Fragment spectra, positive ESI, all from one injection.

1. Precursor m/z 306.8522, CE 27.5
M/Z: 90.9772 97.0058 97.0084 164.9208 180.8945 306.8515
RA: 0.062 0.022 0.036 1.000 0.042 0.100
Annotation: Likely inorganic or metal-containing ion. Confidence 0.80. Observed at 35.0 min.

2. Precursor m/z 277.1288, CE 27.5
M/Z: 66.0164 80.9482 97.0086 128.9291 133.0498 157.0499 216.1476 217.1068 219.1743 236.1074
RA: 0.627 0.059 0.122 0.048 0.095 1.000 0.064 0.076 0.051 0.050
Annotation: Likely Triethyl citrate, CCOC(=O)CC(O)(CC(=O)OCC)C(=O)OCC (C12H20O7, [M+H]+). Class: Carboxylic acids and derivatives. A better scan would help confirm this. Confidence 0.82. The spectrum may be mixed. Observed at 34.9 min.
Ranked candidates for C12H20O7 [M+H]+: Triethyl citrate, CCOC(=O)CC(O)(CC(=O)OCC)C(=O)OCC, p=82% | something else, p=18%
Assigned peaks: m/z 133.0498 C5H9O4+ | m/z 157.0499 C7H9O4+

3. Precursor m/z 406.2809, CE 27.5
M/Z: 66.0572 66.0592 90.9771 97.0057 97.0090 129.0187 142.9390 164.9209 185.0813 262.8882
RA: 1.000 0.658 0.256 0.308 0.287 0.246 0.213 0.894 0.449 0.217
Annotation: Tentative composition C20H40NO7+. This spectrum alone may not be enough to confirm it. Some main peaks are unassigned, so the spectrum may be mixed. Observed at 35.0 min.

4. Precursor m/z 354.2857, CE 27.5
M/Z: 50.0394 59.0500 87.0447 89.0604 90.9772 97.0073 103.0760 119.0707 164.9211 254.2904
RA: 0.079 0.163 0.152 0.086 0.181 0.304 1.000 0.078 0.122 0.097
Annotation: [M+NH4]+ of C17H36O6; best candidate, uncertain: CCCCOCCOCCOCOCCOCCOCCCC. A better scan would help confirm this. Confidence 0.56. Observed at 34.9 min.
Ranked candidates for C17H36O6 [M+NH4]+: CCCCOCCOCCOCOCCOCCOCCCC, p=56% | something else, p=44%
Assigned peaks: m/z 59.0500 C3H7O+ | m/z 87.0447 C4H7O2+ | m/z 89.0604 C4H9O2+ | m/z 103.0760 C5H11O2+ | m/z 119.0707 C5H11O3+

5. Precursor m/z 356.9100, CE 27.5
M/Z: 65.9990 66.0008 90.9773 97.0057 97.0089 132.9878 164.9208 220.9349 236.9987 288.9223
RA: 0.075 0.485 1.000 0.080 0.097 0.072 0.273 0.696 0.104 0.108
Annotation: Likely inorganic or metal-containing ion. Confidence 0.80. Observed at 35.0 min.

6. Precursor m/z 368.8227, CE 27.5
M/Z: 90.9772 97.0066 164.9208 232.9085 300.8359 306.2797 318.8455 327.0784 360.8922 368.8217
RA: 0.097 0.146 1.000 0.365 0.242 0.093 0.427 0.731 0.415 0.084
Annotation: Likely inorganic or metal-containing ion. Confidence 0.80. The spectrum may be mixed. Observed at 35.0 min.

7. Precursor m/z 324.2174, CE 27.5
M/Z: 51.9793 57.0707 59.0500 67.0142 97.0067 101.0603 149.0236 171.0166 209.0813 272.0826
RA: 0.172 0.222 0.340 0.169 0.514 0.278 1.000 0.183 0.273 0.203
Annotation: Ion formula C18H30NO4+; adduct and structure open. A better scan would help confirm this. Confidence 0.91. Observed at 34.9 min.
Ranked candidates for C18H26O4 [M+NH4]+: 2-O-heptyl 1-O-propyl benzene-1,2-dicarboxylate, CCCCCCCOC(=O)c1ccccc1C(=O)OCCC, p=9% | 4-O-heptyl 1-O-propyl benzene-1,4-dicarboxylate, CCCCCCCOC(=O)c1ccc(C(=O)OCCC)cc1, p=4% | CCCOC(=O)c1ccccc1C(=O)OC(C(C)C)C(C)C, p=3% | something else, p=84%
Assigned peaks: m/z 57.0707 C4H9+ | m/z 59.0500 C3H7O+ | m/z 101.0603 C5H9O2+ | m/z 149.0236 C8H5O3+ | m/z 209.0813 C11H13O4+

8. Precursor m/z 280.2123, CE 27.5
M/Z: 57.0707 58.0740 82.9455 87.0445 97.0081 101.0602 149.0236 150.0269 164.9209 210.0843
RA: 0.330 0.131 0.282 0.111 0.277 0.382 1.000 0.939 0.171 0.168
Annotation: Tentative composition C13H30NO5+. The spectrum may be mixed. Observed at 34.9 min.

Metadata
Sample origin: Homo sapiens
Instrument: Thermo Q Exactive Orbitrap
Sample: treatment: adipogenic differentiation cocktail; time: day 19; material: Adipocyte spheroids; extract: hexane phase; method: hexane phase; reversed phase C18; positive mode; strain: TERT-hWA
Study: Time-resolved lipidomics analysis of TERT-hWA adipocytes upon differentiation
